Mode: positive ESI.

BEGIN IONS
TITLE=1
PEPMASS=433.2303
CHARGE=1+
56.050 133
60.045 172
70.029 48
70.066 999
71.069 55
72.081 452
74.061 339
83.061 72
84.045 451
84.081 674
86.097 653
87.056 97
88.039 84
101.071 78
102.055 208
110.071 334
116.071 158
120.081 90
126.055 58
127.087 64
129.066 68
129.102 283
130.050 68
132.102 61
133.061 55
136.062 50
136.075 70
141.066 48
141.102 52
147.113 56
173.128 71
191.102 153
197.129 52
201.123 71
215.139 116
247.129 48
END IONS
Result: Best ion formula, uncertain: C18H33N4O8+. This scan alone may not settle the call. RT 116 s.
Peaks: 247.129 C10H19N2O5+ | 215.139 C10H19N2O3+ | 201.123 C9H17N2O3+ | 197.129 C10H17N2O2+ | 191.102 C7H15N2O4+ | 173.128 C8H17N2O2+ | 147.113 C6H15N2O2+ | 141.102 C7H13N2O+ | 141.066 C6H9N2O2+ | 133.061 C4H9N2O3+ | 132.102 C6H14NO2+ | 130.050 C5H8NO3+ | 129.102 C6H13N2O+ | 129.066 C5H9N2O2+ | 127.087 C6H11N2O+ | 126.055 C6H8NO2+ | 120.081 C8H10N+ | 116.071 C5H10NO2+ | 110.071 C5H8N3+ | 102.055 C4H8NO2+ | 101.071 C4H9N2O+ | 88.039 C3H6NO2+ | 87.056 C3H7N2O+ | 86.097 C5H12N+ | 84.081 C5H10N+ | 84.045 C4H6NO+ | 83.061 C4H7N2+ | 74.061 C3H8NO+ | 72.081 C4H10N+ | 70.066 C4H8N+ | 70.029 C3H4NO+ | 60.045 C2H6NO+ | 56.050 C3H6N+

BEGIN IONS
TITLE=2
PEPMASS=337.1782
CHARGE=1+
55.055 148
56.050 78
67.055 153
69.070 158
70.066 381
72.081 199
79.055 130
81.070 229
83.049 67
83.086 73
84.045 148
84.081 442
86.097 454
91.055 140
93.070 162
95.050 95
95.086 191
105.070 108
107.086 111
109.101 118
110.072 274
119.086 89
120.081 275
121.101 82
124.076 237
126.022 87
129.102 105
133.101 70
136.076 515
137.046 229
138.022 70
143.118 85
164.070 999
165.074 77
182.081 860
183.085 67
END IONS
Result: C17H25N2O5+; most likely C17H24N2O5 as [M+H]+. No structure assigned. RT 146 s.
Peaks: 182.081 C9H12NO3+ | 164.070 C9H10NO2+ | 143.118 C7H15N2O+ | 136.076 C8H10NO+ | 133.101 C10H13+ | 129.102 C6H13N2O+ | 124.076 C7H10NO+ | 121.101 C9H13+ | 120.081 C8H10N+ | 119.086 C9H11+ | 109.101 C8H13+ | 107.086 C8H11+ | 105.070 C8H9+ | 95.086 C7H11+ | 95.050 C6H7O+ | 93.070 C7H9+ | 91.055 C7H7+ | 86.097 C5H12N+ | 84.081 C5H10N+ | 84.045 C4H6NO+ | 83.086 C6H11+ | 83.049 C5H7O+ | 81.070 C6H9+ | 79.055 C6H7+ | 72.081 C4H10N+ | 70.066 C4H8N+ | 69.070 C5H9+ | 67.055 C5H7+ | 56.050 C3H6N+ | 55.055 C4H7+

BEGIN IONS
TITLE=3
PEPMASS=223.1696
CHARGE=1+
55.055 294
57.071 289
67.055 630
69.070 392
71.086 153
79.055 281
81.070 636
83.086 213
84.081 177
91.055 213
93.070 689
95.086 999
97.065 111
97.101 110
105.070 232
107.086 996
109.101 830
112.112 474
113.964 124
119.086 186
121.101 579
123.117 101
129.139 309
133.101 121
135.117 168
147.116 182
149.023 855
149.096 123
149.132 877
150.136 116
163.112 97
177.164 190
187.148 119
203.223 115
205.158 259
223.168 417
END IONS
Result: Neutral losses: H2O to 205.158, 2 H2O to 187.148, CH2O2 to 177.164. Fragments with one fitting formula: 163.112 C11H15O+, 149.132 C11H17+, 149.096 C10H13O+, 147.116 C11H15+, 135.117 C10H15+, 133.101 C10H13+, 129.139 C7H17N2+, 123.117 C9H15+, 121.101 C9H13+, 119.086 C9H11+, 109.101 C8H13+, 107.086 C8H11+, 105.070 C8H9+, 97.101 C7H13+, 97.065 C6H9O+, 95.086 C7H11+, 93.070 C7H9+, 91.055 C7H7+, 83.086 C6H11+, 81.070 C6H9+, 79.055 C6H7+, 71.086 C5H11+, 69.070 C5H9+, 67.055 C5H7+, 57.071 C4H9+, 55.055 C4H7+. RT 161 s.

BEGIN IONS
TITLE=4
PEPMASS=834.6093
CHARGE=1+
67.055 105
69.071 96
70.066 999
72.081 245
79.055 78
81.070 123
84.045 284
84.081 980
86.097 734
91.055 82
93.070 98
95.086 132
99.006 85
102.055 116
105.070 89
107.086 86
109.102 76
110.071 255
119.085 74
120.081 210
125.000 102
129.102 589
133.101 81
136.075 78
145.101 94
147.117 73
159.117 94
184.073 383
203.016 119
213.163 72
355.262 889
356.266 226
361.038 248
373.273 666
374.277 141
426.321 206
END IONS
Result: Fragments with one fitting formula: 159.117 C12H15+, 147.117 C11H15+, 145.101 C11H13+, 133.101 C10H13+, 120.081 C8H10N+, 119.085 C9H11+, 110.071 C5H8N3+, 109.102 C8H13+, 107.086 C8H11+, 105.070 C8H9+, 102.055 C4H8NO2+, 95.086 C7H11+, 93.070 C7H9+, 91.055 C7H7+, 86.097 C5H12N+, 84.081 C5H10N+, 84.045 C4H6NO+, 81.070 C6H9+, 79.055 C6H7+, 72.081 C4H10N+, 70.066 C4H8N+, 69.071 C5H9+, 67.055 C5H7+. RT 164 s.

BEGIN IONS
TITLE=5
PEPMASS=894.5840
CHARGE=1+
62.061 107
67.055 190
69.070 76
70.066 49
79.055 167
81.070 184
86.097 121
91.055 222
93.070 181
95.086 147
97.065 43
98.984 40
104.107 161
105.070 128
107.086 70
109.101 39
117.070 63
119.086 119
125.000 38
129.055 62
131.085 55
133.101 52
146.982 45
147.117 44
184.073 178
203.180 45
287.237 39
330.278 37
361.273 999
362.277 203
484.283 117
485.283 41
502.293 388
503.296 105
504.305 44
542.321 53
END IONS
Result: Fragments with one fitting formula: 133.101 C10H13+, 131.085 C10H11+, 119.086 C9H11+, 117.070 C9H9+, 107.086 C8H11+, 105.070 C8H9+, 104.107 C5H14NO+, 95.086 C7H11+, 93.070 C7H9+, 91.055 C7H7+, 86.097 C5H12N+, 81.070 C6H9+, 79.055 C6H7+, 69.070 C5H9+, 67.055 C5H7+, 62.061 C2H8NO+. RT 174 s.

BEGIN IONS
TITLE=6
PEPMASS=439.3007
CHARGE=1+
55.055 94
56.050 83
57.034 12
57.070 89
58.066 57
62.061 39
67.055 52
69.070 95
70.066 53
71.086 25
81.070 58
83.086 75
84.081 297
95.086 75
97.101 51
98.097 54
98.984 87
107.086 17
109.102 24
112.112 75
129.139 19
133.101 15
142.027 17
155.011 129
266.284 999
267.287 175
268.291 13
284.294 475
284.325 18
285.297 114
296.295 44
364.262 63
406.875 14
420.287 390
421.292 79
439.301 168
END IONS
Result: Best ion formula, uncertain: C21H45NO6P+. The selected precursor is its M+1 isotope peak. RT 182 s.

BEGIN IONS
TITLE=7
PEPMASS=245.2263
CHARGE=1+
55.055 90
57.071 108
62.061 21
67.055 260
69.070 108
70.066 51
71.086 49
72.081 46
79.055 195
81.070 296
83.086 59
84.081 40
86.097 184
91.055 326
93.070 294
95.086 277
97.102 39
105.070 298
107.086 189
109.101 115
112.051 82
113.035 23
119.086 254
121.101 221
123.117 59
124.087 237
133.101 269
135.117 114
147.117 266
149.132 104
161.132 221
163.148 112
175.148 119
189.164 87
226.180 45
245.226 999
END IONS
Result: Neutral losses: C4H8 to 189.164. Fragments with one fitting formula: 163.148 C12H19+, 161.132 C12H17+, 149.132 C11H17+, 147.117 C11H15+, 135.117 C10H15+, 133.101 C10H13+, 123.117 C9H15+, 121.101 C9H13+, 119.086 C9H11+, 109.101 C8H13+, 107.086 C8H11+, 105.070 C8H9+, 97.102 C7H13+, 95.086 C7H11+, 93.070 C7H9+, 91.055 C7H7+, 83.086 C6H11+, 81.070 C6H9+, 79.055 C6H7+, 71.086 C5H11+, 69.070 C5H9+, 67.055 C5H7+, 57.071 C4H9+, 55.055 C4H7+. RT 214 s.

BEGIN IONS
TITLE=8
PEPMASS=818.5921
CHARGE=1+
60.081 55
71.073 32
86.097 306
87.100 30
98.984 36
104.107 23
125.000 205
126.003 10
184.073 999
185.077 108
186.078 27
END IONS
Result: A weak lead: PC 36:2;O2, C44H84NO10P, [M+H]+. RT 215 s.
Peaks: 184.073 C5H15NO4P+ | 125.000 C2H6O4P+ | 86.097 C5H12N+ | 60.081 C3H10N+

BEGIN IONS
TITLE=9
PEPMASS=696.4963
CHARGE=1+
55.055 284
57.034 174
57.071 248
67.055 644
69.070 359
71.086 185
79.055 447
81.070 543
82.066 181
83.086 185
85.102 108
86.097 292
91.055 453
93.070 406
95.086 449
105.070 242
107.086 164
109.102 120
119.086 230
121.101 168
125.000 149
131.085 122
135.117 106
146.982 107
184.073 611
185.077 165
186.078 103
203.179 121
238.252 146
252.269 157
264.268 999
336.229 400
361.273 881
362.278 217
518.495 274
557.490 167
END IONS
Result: Best ion formula, uncertain: C39H71NO7P+. RT 224 s.
Peaks: 518.495 C34H64NO2+ | 361.273 C23H37O3+ | 336.229 C20H32O4+• | 264.268 C18H34N+ | 252.269 C17H34N+ | 184.073 C5H15NO4P+ | 135.117 C10H15+ | 131.085 C10H11+ | 125.000 C2H6O4P+ | 121.101 C9H13+ | 119.086 C9H11+ | 109.102 C8H13+ | 107.086 C8H11+ | 105.070 C8H9+ | 95.086 C7H11+ | 93.070 C7H9+ | 91.055 C7H7+ | 86.097 C5H12N+ | 85.102 C6H13+ | 83.086 C6H11+ | 82.066 C5H8N+ | 81.070 C6H9+ | 79.055 C6H7+ | 71.086 C5H11+ | 69.070 C5H9+ | 67.055 C5H7+ | 57.071 C4H9+ | 57.034 C3H5O+ | 55.055 C4H7+

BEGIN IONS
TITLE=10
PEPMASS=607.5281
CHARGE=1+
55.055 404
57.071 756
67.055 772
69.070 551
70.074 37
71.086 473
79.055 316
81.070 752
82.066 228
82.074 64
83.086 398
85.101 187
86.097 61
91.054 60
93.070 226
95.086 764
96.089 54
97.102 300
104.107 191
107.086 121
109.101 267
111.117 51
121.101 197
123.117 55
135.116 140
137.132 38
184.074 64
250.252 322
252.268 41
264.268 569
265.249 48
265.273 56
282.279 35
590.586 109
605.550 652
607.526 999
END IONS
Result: Fragments with one fitting formula: 135.116 C10H15+, 123.117 C9H15+, 121.101 C9H13+, 111.117 C8H15+, 109.101 C8H13+, 107.086 C8H11+, 104.107 C5H14NO+, 97.102 C7H13+, 95.086 C7H11+, 93.070 C7H9+, 91.054 C7H7+, 86.097 C5H12N+, 85.101 C6H13+, 83.086 C6H11+, 82.066 C5H8N+, 81.070 C6H9+, 79.055 C6H7+, 71.086 C5H11+, 69.070 C5H9+, 67.055 C5H7+, 57.071 C4H9+, 55.055 C4H7+. RT 292 s.

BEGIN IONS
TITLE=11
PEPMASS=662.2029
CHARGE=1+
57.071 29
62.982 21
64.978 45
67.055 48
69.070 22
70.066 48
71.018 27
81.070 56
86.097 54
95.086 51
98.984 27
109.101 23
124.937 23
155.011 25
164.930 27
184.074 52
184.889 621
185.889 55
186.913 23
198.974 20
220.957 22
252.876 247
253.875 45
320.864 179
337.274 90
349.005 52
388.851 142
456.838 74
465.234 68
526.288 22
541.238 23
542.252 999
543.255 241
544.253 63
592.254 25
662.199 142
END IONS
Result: Fragments with one fitting formula: 95.086 C7H11+, 86.097 C5H12N+, 81.070 C6H9+. RT 340 s.

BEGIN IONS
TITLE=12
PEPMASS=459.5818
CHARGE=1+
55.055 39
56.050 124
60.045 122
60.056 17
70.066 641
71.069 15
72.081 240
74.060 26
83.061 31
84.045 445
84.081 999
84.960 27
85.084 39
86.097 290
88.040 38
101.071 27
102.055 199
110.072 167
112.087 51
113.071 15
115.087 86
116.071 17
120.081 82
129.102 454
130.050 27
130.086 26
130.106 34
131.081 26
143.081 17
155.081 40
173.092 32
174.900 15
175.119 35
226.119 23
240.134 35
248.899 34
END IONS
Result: Fragments with one fitting formula: 120.081 C8H10N+, 115.087 C5H11N2O+, 112.087 C5H10N3+, 110.072 C5H8N3+, 102.055 C4H8NO2+, 86.097 C5H12N+, 84.081 C5H10N+, 84.045 C4H6NO+, 72.081 C4H10N+, 70.066 C4H8N+, 60.045 C2H6NO+, 56.050 C3H6N+. RT 368 s.

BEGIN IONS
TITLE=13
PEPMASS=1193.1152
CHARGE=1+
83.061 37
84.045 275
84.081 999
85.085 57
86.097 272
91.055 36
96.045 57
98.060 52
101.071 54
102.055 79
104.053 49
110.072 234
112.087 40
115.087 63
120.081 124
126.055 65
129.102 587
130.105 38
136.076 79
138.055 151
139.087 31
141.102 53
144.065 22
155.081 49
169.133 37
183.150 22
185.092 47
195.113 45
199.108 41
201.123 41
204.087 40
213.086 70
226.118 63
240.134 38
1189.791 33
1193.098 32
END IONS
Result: Fragments with one fitting formula: 120.081 C8H10N+, 115.087 C5H11N2O+, 110.072 C5H8N3+, 102.055 C4H8NO2+, 101.071 C4H9N2O+, 98.060 C5H8NO+, 96.045 C5H6NO+, 86.097 C5H12N+, 84.081 C5H10N+, 84.045 C4H6NO+. RT 371 s.

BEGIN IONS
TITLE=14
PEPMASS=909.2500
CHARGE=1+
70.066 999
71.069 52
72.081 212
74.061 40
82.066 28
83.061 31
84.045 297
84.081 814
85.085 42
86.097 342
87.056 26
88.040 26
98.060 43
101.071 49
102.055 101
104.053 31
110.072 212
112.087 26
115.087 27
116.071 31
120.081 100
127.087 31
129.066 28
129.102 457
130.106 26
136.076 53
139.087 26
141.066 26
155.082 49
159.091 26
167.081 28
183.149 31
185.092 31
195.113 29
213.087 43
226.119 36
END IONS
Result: Fragments with one fitting formula: 136.076 C8H10NO+, 120.081 C8H10N+, 110.072 C5H8N3+, 102.055 C4H8NO2+, 86.097 C5H12N+, 84.081 C5H10N+, 84.045 C4H6NO+, 72.081 C4H10N+, 70.066 C4H8N+. RT 372 s.

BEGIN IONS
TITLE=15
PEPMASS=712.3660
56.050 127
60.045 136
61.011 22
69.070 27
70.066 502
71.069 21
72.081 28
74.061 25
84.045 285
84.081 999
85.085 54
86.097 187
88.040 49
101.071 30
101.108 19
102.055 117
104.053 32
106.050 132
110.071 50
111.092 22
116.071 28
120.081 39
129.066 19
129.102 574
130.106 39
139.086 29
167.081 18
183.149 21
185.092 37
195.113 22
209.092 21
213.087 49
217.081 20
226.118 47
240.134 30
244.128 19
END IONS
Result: Fragments with one fitting formula: 106.050 C3H8NO3+, 102.055 C4H8NO2+, 86.097 C5H12N+, 84.081 C5H10N+, 84.045 C4H6NO+, 70.066 C4H8N+, 60.045 C2H6NO+, 56.050 C3H6N+. RT 376 s.

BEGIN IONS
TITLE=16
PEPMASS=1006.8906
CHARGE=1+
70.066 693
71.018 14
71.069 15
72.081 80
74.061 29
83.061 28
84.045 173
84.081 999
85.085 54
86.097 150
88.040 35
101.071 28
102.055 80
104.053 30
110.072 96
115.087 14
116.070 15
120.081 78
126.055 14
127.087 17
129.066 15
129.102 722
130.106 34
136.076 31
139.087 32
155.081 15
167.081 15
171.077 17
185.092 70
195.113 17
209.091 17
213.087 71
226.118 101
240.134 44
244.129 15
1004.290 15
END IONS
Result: Fragments with one fitting formula: 120.081 C8H10N+, 110.072 C5H8N3+, 102.055 C4H8NO2+, 86.097 C5H12N+, 84.081 C5H10N+, 84.045 C4H6NO+, 72.081 C4H10N+, 70.066 C4H8N+. RT 377 s.

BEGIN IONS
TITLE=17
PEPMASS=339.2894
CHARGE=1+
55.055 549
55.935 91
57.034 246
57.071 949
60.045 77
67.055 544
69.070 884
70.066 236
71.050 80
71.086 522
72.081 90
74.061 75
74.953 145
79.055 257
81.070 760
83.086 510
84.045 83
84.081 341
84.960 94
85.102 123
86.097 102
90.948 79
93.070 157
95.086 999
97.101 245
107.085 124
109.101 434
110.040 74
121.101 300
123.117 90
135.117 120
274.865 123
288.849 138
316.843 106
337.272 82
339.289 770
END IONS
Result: Fragments with one fitting formula: 135.117 C10H15+, 123.117 C9H15+, 121.101 C9H13+, 109.101 C8H13+, 107.085 C8H11+, 97.101 C7H13+, 95.086 C7H11+, 93.070 C7H9+, 86.097 C5H12N+, 85.102 C6H13+, 84.081 C5H10N+, 84.045 C4H6NO+, 83.086 C6H11+, 81.070 C6H9+, 79.055 C6H7+, 74.061 C3H8NO+, 72.081 C4H10N+, 71.086 C5H11+, 71.050 C4H7O+, 70.066 C4H8N+, 69.070 C5H9+, 67.055 C5H7+, 60.045 C2H6NO+, 57.071 C4H9+, 57.034 C3H5O+, 55.055 C4H7+. RT 385 s.

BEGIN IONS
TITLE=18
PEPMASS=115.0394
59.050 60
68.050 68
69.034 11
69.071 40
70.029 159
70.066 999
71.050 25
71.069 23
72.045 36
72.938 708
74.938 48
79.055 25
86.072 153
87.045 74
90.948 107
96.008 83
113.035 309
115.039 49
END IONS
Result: Fragments with one fitting formula: 87.045 C4H7O2+, 70.029 C3H4NO+, 59.050 C3H7O+. RT 404 s.

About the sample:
Source: Mus musculus
Mass spectrometer: Q Exactive Plus
Sample metadata: time: 10 days of treatment; material: large intestine tissue; intestine segment position: A; treatment: benznidazole; health: acute Chagas disease (T. cruzi infected)
Title: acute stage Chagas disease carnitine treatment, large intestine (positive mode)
